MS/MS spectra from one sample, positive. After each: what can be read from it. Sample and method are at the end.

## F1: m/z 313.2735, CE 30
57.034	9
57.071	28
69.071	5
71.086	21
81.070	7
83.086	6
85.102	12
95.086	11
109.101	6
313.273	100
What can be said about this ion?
Probably MG 16:0, C19H38O4, as [M+H-H2O]+.
Peak assignments: 313.273 C19H37O3+ precursor; 109.101 C8H13+; 95.086 C7H11+; 85.102 C6H13+; 83.086 C6H11+; 81.070 C6H9+; 71.086 C5H11+; 69.071 C5H9+; 57.071 C4H9+; 57.034 C3H5O+

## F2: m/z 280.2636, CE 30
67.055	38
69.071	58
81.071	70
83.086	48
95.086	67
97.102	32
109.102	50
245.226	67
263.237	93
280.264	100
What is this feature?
Tentatively the lipid FA 18:2 amide (C18H33NO, [M+H]+).
Peak assignments: 280.264 C18H34NO+ precursor; 263.237 C18H31O+; 245.226 C18H29+; 109.102 C8H13+; 97.102 C7H13+; 95.086 C7H11+; 83.086 C6H11+; 81.071 C6H9+; 69.071 C5H9+; 67.055 C5H7+

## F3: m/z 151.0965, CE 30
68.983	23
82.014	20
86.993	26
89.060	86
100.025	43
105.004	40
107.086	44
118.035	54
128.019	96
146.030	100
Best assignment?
The ion is C6H15O4+. Some main peaks are unassigned, so the spectrum may be mixed.

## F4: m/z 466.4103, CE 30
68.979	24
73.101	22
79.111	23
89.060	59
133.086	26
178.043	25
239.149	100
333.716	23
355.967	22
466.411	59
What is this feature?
Fragments with one fitting formula: 89.060 C4H9O2+. Often a marker: 89.060 (polyethylene glycol unit); isomers are possible.

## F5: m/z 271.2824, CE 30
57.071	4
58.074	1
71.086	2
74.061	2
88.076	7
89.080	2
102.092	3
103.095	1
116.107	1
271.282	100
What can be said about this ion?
Fragments with one fitting formula: 71.086 C5H11+.

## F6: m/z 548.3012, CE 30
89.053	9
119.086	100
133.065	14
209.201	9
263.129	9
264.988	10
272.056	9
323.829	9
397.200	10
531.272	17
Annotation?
Fragments with one fitting formula: 133.065 C9H9O+, 119.086 C9H11+.

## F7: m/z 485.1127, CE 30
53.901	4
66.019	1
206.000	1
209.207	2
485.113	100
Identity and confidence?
The ion is C23H21F3N2NaO3S+. This ion alone may not settle the call.

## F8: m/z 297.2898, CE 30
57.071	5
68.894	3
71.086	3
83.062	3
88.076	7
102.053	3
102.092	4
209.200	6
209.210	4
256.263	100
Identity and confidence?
Tentative composition C18H37N2O+.
Peak assignments: 256.263 C16H34NO+; 102.092 C5H12NO+; 88.076 C4H10NO+; 57.071 C4H9+

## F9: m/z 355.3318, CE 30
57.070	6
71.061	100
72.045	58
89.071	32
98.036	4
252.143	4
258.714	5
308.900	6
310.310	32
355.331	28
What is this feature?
C21H43N2O2+; most likely C21H42N2O2 as [M+H]+. No structure assigned.
Peak assignments: 355.331 C21H43N2O2+ precursor; 89.071 C3H9N2O+; 72.045 C3H6NO+; 71.061 C3H7N2+; 57.070 C4H9+

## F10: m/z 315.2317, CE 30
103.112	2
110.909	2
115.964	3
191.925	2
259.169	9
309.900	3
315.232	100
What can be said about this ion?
C21H31O2+; most likely C21H30O2 as [M+H]+. No structure assigned.
Peak assignments: 315.232 C21H31O2+ precursor; 259.169 C17H23O2+; 103.112 C6H15O+
Candidates for C21H30O2 [M+H]+, with the chance of each: delta9-Tetrahydrocannabinol, CCCCCc1cc(O)c2c(c1)OC(C)(C)C1CCC(C)=CC21 (0.30); none of these (0.70)

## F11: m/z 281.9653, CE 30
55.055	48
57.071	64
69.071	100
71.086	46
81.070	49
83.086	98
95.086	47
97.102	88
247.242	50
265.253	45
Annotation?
Fragments with one fitting formula: 81.070 C6H9+, 71.086 C5H11+, 69.071 C5H9+.

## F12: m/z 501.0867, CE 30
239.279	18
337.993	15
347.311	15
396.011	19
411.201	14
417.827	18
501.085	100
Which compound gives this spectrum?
Tentative composition C23H21F3KN2O3S+. This ion alone may not settle the call.

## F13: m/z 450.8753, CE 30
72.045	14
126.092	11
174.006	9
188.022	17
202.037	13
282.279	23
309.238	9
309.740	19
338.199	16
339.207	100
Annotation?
Fragments with one fitting formula: 126.092 C7H12NO+, 72.045 C3H6NO+.

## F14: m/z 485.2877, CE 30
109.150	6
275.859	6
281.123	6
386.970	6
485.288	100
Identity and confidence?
The ion is C24H46KO7+. This ion alone may not settle the call.

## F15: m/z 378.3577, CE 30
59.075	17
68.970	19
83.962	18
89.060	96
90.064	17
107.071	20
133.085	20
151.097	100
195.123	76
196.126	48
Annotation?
Fragments with one fitting formula: 107.071 C4H11O3+, 89.060 C4H9O2+. Often a marker: 89.060 (polyethylene glycol unit); isomers are possible.

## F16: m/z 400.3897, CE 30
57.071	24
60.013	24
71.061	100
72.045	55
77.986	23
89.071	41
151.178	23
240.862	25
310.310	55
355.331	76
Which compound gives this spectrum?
Fragments with one fitting formula: 89.071 C3H9N2O+, 72.045 C3H6NO+, 71.061 C3H7N2+.

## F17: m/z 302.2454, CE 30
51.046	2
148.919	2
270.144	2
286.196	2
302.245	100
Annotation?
The ion is C18H33NNaO+. This ion alone may not settle the call.

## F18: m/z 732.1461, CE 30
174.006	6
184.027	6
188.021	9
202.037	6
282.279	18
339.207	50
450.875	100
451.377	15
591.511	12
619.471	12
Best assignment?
No confident match or formula.

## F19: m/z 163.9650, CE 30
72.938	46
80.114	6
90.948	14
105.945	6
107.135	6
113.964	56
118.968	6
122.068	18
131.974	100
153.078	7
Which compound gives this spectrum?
Reads as inorganic or metal-containing ion.

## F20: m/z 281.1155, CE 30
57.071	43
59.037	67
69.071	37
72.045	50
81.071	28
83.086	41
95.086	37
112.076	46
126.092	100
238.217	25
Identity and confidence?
Fragments with one fitting formula: 126.092 C7H12NO+, 112.076 C6H10NO+, 95.086 C7H11+, 83.086 C6H11+, 81.071 C6H9+, 72.045 C3H6NO+, 69.071 C5H9+.

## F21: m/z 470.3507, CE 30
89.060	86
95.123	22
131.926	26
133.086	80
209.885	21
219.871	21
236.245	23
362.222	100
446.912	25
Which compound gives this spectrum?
Fragments with one fitting formula: 133.086 C6H13O3+, 89.060 C4H9O2+. Often a marker: 133.086 (polyethylene glycol unit), 89.060 (polyethylene glycol unit); isomers are possible.

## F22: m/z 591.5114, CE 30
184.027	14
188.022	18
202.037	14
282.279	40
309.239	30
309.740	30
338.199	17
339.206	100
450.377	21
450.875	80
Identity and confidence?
No confident match or formula.

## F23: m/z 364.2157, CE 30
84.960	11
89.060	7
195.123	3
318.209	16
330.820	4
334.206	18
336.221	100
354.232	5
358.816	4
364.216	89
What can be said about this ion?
Formula candidates: C17H34NO5S+, score 0.54. The first would be C17H33NO5S as [M+H]+. Assuming C17H34NO5S+: fragment formulas: 336.221 C16H34NO4S+, 334.206 C16H32NO4S+. Precursor loses CO to 336.221, CH2O to 334.206.

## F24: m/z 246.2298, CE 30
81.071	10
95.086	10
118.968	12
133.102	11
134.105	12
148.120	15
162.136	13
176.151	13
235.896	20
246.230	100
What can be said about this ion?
The ion is C18H29+. The selected precursor is its M+1 isotope peak.

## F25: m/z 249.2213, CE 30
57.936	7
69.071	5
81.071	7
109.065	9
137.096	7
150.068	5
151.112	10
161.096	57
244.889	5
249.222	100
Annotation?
Fragments with one fitting formula: 151.112 C10H15O+, 137.096 C9H13O+, 109.065 C7H9O+, 81.071 C6H9+.

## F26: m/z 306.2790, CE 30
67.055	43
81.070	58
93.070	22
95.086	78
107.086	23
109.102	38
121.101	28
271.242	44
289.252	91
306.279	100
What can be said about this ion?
The ion is C20H36NO+.
Peak assignments: 306.279 C20H36NO+ precursor; 121.101 C9H13+; 109.102 C8H13+; 107.086 C8H11+; 95.086 C7H11+; 93.070 C7H9+; 81.070 C6H9+; 67.055 C5H7+

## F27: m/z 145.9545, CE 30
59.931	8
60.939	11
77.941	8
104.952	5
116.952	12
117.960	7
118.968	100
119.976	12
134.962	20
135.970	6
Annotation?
Reads as inorganic or metal-containing ion.

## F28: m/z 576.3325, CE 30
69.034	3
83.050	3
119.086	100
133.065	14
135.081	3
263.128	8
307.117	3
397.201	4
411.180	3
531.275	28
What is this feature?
Formula candidates: C35H46NO6+, score 0.59. Assuming C35H46NO6+: fragment formulas: 531.275 C33H39O6+, 263.128 C15H19O4+, 133.065 C9H9O+, 119.086 C9H11+.

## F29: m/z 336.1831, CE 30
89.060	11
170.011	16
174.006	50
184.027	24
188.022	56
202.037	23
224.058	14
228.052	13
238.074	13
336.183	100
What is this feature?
Fragments with one fitting formula: 89.060 C4H9O2+. Often a marker: 89.060 (polyethylene glycol unit); isomers are possible.

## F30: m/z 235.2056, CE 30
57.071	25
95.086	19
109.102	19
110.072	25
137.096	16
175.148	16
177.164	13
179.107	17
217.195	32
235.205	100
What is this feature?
Precursor loses H2O to 217.195. Fragments with one fitting formula: 137.096 C9H13O+, 109.102 C8H13+, 95.086 C7H11+.

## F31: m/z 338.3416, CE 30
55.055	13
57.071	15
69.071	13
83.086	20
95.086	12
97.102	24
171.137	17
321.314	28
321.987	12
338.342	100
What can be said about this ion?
The ion is C22H44NO+.
Peak assignments: 338.342 C22H44NO+ precursor; 97.102 C7H13+; 95.086 C7H11+; 83.086 C6H11+; 69.071 C5H9+; 57.071 C4H9+; 55.055 C4H7+

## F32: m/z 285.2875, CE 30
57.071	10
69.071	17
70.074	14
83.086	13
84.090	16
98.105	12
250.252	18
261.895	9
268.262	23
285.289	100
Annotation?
Precursor loses NH3 to 268.262, H2O + NH3 to 250.252. Fragments with one fitting formula: 83.086 C6H11+.

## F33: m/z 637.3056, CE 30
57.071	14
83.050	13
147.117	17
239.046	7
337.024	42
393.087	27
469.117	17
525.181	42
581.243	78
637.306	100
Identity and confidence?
[M+H]+ of C33H50O8P2; best candidate, uncertain: CC(C)(C)c1ccc(OP2(=O)OCC3(CO2)COP(=O)(Oc2ccc(C(C)(C)C)cc2C(C)(C)C)OC3)c(C(C)(C)C)c1. Likely class: Organic phosphoric acids and derivatives.
Peak assignments: 637.306 C33H51O8P2+ precursor; 581.243 C29H43O8P2+; 525.181 C25H35O8P2+; 393.087 C15H23O8P2+; 147.117 C11H15+; 83.050 C5H7O+; 57.071 C4H9+
Candidates for C33H50O8P2 [M+H]+, with the chance of each: CC(C)(C)c1ccc(OP2(=O)OCC3(CO2)COP(=O)(Oc2ccc(C(C)(C)C)cc2C(C)(C)C)OC3)c(C(C)(C)C)c1 (0.65); none of these (0.35)

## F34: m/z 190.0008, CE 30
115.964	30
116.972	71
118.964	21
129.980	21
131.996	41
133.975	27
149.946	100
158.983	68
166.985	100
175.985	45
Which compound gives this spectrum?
Reads as inorganic or metal-containing ion.
